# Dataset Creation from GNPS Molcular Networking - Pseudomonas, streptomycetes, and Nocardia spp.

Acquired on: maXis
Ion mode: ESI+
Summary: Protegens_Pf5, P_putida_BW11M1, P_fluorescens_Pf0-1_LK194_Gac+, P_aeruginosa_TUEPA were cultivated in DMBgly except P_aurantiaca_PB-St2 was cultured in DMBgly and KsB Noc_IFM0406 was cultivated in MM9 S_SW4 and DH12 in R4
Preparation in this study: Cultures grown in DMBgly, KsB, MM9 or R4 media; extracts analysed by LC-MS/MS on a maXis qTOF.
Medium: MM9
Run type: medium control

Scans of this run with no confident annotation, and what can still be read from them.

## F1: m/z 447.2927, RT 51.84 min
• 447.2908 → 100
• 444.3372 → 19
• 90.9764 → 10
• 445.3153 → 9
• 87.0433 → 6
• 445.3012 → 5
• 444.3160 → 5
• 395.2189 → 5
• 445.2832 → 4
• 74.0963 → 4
Small ions: 74.0963 C4H12N+.

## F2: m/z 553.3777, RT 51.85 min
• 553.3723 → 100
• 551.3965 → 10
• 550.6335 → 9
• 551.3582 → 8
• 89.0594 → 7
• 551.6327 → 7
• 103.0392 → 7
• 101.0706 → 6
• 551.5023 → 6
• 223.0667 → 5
Small ions: 103.0392 C4H7O3+, 101.0706 C4H9N2O+, 89.0594 C4H9O2+.

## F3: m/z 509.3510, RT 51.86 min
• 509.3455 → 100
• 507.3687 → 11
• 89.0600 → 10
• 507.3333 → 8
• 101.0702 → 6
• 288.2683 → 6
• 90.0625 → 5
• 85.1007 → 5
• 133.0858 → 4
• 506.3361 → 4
Small ions: 133.0858 C6H13O3+, 89.0600 C4H9O2+, 85.1007 C6H13+.
